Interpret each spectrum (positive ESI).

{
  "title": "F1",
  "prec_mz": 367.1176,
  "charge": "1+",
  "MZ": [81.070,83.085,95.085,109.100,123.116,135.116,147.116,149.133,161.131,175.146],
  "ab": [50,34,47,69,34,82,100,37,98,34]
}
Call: Fragments with one fitting formula: 161.131 C12H17+, 147.116 C11H15+, 135.116 C10H15+, 109.100 C8H13+, 81.070 C6H9+. Formula candidates: C21H19O6+, score 0.63; C22H23OS2+, score 0.16. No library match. RT 5.2 min.

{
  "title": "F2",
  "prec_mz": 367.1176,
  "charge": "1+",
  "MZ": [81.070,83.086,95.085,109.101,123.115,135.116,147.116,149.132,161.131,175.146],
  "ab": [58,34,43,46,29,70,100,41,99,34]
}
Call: Fragments with one fitting formula: 161.131 C12H17+, 147.116 C11H15+, 135.116 C10H15+, 109.101 C8H13+, 81.070 C6H9+. No confident formula. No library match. RT 4.0 min.

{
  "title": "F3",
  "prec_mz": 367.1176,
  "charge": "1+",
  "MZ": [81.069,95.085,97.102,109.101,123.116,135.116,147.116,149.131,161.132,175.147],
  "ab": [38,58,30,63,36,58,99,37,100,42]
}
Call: Fragments with one fitting formula: 161.132 C12H17+, 147.116 C11H15+, 135.116 C10H15+, 109.101 C8H13+, 95.085 C7H11+. No confident formula. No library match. RT 5.4 min.

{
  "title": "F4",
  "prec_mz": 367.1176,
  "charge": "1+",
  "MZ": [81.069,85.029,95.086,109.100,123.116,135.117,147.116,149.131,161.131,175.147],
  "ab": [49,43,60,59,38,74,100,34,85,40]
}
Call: Fragments with one fitting formula: 161.131 C12H17+, 147.116 C11H15+, 135.117 C10H15+, 109.100 C8H13+, 95.086 C7H11+. Formula candidates: C21H19O6+, score 0.71. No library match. RT 4.7 min.

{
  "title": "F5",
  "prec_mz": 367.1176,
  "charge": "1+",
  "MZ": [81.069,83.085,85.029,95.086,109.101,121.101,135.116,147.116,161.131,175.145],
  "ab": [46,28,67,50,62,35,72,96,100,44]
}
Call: Fragments with one fitting formula: 161.131 C12H17+, 147.116 C11H15+, 135.116 C10H15+, 109.101 C8H13+, 85.029 C4H5O2+. Formula candidates: C13H23N2O8S+, score 0.10. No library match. RT 4.1 min.

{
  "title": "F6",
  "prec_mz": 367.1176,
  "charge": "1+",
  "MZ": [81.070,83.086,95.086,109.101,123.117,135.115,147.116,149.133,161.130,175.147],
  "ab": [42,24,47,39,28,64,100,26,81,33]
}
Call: Fragments with one fitting formula: 147.116 C11H15+, 123.117 C9H15+, 109.101 C8H13+, 95.086 C7H11+, 81.070 C6H9+. No confident formula. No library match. RT 5.7 min.

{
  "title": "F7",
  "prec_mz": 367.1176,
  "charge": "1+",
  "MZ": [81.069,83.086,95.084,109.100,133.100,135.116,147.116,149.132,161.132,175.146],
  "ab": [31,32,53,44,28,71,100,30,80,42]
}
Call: Fragments with one fitting formula: 161.132 C12H17+, 147.116 C11H15+, 135.116 C10H15+, 109.100 C8H13+, 83.086 C6H11+. No confident formula. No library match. RT 5.6 min.

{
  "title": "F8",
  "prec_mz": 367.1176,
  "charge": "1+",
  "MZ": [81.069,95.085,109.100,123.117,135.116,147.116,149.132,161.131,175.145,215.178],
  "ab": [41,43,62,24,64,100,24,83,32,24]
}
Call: Fragments with one fitting formula: 147.116 C11H15+, 135.116 C10H15+, 109.100 C8H13+, 95.085 C7H11+, 81.069 C6H9+. No confident formula. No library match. RT 5.0 min.

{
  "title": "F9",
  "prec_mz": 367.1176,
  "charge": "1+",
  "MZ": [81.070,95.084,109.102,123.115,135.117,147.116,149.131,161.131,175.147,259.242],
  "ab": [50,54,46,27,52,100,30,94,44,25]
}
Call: Fragments with one fitting formula: 161.131 C12H17+, 147.116 C11H15+, 135.117 C10H15+, 95.084 C7H11+, 81.070 C6H9+. Formula candidates: C21H19O6+, score 0.61. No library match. RT 4.4 min.

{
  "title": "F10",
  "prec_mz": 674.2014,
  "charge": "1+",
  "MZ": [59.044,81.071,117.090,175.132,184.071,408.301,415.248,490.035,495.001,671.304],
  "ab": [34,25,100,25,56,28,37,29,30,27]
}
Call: No confident formula. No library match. RT 4.1 min.

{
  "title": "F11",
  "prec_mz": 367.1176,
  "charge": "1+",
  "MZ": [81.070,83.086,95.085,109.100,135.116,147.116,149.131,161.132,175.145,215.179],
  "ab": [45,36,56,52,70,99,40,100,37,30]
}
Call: Fragments with one fitting formula: 161.132 C12H17+, 147.116 C11H15+, 135.116 C10H15+, 109.100 C8H13+, 95.085 C7H11+. Formula candidates: C21H19O6+, score 0.71; C22H23OS2+, score 0.16. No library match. RT 5.0 min.

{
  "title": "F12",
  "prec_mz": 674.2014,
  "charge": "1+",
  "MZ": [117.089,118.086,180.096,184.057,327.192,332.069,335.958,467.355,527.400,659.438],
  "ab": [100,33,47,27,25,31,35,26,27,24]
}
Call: Fragments with one fitting formula: 118.086 C5H12NO2+. No confident formula. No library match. RT 4.8 min.

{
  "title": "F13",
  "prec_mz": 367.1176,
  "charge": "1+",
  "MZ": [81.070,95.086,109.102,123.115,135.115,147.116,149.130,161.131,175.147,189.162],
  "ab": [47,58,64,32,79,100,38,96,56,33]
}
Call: Fragments with one fitting formula: 147.116 C11H15+, 95.086 C7H11+, 81.070 C6H9+. No confident formula. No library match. RT 4.2 min.

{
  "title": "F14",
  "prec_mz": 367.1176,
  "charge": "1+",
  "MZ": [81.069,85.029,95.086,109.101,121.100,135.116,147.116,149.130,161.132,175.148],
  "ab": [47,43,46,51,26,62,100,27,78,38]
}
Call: Fragments with one fitting formula: 161.132 C12H17+, 147.116 C11H15+, 135.116 C10H15+, 109.101 C8H13+, 81.069 C6H9+. No confident formula. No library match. RT 4.1 min.

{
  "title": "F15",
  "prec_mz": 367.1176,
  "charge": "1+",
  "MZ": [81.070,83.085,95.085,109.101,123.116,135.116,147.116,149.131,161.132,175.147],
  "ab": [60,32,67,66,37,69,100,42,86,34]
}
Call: Fragments with one fitting formula: 161.132 C12H17+, 147.116 C11H15+, 135.116 C10H15+, 109.101 C8H13+, 95.085 C7H11+. Formula candidates: C21H19O6+, score 0.75; C14H24O9P+, score 0.09. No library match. RT 4.0 min.

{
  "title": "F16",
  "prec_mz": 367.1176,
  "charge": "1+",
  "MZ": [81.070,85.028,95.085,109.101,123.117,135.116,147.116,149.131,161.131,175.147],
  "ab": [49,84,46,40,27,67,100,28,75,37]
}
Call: Fragments with one fitting formula: 147.116 C11H15+, 135.116 C10H15+, 95.085 C7H11+, 85.028 C4H5O2+, 81.070 C6H9+. No confident formula. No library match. RT 4.7 min.

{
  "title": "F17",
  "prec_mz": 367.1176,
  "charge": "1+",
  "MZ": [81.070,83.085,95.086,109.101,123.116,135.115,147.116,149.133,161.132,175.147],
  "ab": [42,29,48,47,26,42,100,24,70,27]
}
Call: Fragments with one fitting formula: 161.132 C12H17+, 147.116 C11H15+, 109.101 C8H13+, 95.086 C7H11+, 81.070 C6H9+. No confident formula. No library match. RT 3.9 min.

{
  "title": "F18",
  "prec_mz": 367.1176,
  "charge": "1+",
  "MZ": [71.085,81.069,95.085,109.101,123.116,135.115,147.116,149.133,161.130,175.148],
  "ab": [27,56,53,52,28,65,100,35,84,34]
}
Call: Fragments with one fitting formula: 149.133 C11H17+, 147.116 C11H15+, 109.101 C8H13+, 95.085 C7H11+, 81.069 C6H9+. No confident formula. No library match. RT 5.4 min.

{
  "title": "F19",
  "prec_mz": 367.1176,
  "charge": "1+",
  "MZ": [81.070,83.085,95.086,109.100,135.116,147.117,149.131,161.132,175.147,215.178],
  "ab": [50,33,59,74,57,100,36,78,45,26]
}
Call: Fragments with one fitting formula: 161.132 C12H17+, 147.117 C11H15+, 135.116 C10H15+, 109.100 C8H13+, 95.086 C7H11+. Formula candidates: C21H19O6+, score 0.49. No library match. RT 4.3 min.

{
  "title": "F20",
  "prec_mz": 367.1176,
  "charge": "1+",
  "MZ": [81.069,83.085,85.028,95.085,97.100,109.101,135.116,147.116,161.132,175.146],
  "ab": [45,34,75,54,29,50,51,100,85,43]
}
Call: Fragments with one fitting formula: 161.132 C12H17+, 147.116 C11H15+, 135.116 C10H15+, 95.085 C7H11+, 85.028 C4H5O2+. No confident formula. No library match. RT 4.6 min.

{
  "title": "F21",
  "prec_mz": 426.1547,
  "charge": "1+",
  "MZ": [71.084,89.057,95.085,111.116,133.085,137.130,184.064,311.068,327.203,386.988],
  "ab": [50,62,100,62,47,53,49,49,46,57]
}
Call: Fragments with one fitting formula: 111.116 C8H15+, 95.085 C7H11+. No confident formula. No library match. RT 5.4 min.

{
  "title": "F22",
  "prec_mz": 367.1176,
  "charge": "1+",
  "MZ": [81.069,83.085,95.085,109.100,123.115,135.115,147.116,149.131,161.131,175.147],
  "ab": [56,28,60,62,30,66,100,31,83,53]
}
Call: Fragments with one fitting formula: 161.131 C12H17+, 147.116 C11H15+, 95.085 C7H11+, 83.085 C6H11+, 81.069 C6H9+. No confident formula. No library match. RT 4.3 min.

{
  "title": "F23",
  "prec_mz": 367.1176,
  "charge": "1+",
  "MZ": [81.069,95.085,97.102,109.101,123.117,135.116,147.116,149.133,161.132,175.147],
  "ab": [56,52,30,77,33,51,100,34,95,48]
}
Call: Fragments with one fitting formula: 161.132 C12H17+, 147.116 C11H15+, 109.101 C8H13+, 95.085 C7H11+, 81.069 C6H9+. Formula candidates: C21H19O6+, score 0.68. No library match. RT 5.1 min.

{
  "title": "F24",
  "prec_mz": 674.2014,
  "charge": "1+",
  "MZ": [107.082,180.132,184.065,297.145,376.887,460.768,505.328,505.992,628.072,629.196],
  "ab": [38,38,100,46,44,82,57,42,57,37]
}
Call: No confident formula. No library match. RT 4.8 min.

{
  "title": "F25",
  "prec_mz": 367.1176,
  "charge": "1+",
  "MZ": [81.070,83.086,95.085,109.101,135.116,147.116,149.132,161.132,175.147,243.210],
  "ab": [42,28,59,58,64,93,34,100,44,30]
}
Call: Fragments with one fitting formula: 161.132 C12H17+, 147.116 C11H15+, 135.116 C10H15+, 109.101 C8H13+, 95.085 C7H11+. Formula candidates: C21H19O6+, score 0.71. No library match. RT 5.5 min.

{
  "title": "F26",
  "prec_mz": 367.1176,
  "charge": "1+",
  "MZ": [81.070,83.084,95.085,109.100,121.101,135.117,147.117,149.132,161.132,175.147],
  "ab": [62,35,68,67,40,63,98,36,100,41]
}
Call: Fragments with one fitting formula: 161.132 C12H17+, 147.117 C11H15+, 135.117 C10H15+, 109.100 C8H13+, 95.085 C7H11+. Formula candidates: C22H23OS2+, score 0.14. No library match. RT 4.9 min.

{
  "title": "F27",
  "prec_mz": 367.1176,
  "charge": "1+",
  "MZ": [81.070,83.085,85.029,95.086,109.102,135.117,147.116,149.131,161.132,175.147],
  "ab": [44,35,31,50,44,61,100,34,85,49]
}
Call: Fragments with one fitting formula: 161.132 C12H17+, 147.116 C11H15+, 135.117 C10H15+, 109.102 C8H13+, 95.086 C7H11+. Formula candidates: C21H19O6+, score 0.70. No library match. RT 4.5 min.

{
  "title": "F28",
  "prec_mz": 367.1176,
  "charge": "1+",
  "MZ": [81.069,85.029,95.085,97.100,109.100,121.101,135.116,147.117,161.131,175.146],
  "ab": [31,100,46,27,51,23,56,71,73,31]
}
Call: Fragments with one fitting formula: 161.131 C12H17+, 147.117 C11H15+, 135.116 C10H15+, 109.100 C8H13+, 85.029 C4H5O2+. No confident formula. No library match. RT 4.6 min.

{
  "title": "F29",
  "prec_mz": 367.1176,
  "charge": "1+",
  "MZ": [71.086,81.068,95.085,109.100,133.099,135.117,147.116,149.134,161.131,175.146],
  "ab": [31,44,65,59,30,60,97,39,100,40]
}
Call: Fragments with one fitting formula: 147.116 C11H15+, 135.117 C10H15+, 95.085 C7H11+. No confident formula. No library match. RT 5.3 min.

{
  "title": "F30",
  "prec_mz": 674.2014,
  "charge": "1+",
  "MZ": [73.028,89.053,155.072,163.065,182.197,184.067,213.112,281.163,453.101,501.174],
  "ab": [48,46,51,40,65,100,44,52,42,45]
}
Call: Fragments with one fitting formula: 73.028 C3H5O2+. No confident formula. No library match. RT 5.5 min.

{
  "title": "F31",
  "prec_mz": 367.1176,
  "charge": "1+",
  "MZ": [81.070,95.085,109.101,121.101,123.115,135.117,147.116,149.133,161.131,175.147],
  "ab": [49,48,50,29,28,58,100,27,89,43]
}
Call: Fragments with one fitting formula: 147.116 C11H15+, 135.117 C10H15+, 109.101 C8H13+, 95.085 C7H11+, 81.070 C6H9+. No confident formula. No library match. RT 5.3 min.

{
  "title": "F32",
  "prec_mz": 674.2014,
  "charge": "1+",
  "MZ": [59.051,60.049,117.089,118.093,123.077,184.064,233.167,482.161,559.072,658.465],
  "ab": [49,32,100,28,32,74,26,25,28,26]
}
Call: No confident formula. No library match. RT 4.5 min.

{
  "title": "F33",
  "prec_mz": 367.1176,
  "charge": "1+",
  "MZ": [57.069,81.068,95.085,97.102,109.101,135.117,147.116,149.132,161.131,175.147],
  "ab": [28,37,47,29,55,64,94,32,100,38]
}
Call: Fragments with one fitting formula: 149.132 C11H17+, 147.116 C11H15+, 135.117 C10H15+, 109.101 C8H13+, 95.085 C7H11+. Formula candidates: C21H19O6+, score 0.59. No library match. RT 4.8 min.

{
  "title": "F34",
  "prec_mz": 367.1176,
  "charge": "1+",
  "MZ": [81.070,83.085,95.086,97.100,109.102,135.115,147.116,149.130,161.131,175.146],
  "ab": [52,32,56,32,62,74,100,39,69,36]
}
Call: Fragments with one fitting formula: 161.131 C12H17+, 147.116 C11H15+, 95.086 C7H11+, 83.085 C6H11+, 81.070 C6H9+. No confident formula. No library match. RT 4.4 min.

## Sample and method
Organism or sample type: Homo sapiens
Mass spectrometer: 6520 Quadrupole Time-of-Flight LC/MS
Preparation in this study: Curcumin incubated with human liver microsomes in vitro; analysed by LC-QTOF MS on an Agilent 6520.
Study design: In vitro metabolism of curcumin by human liver microsomes, analysed by LC-MS to detect curcumin metabolites.
Material: human liver microsomes
Treatment: curcumin
Setting: in vitro incubation
Project: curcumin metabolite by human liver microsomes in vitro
Tags: curcumin, metabolite
Repository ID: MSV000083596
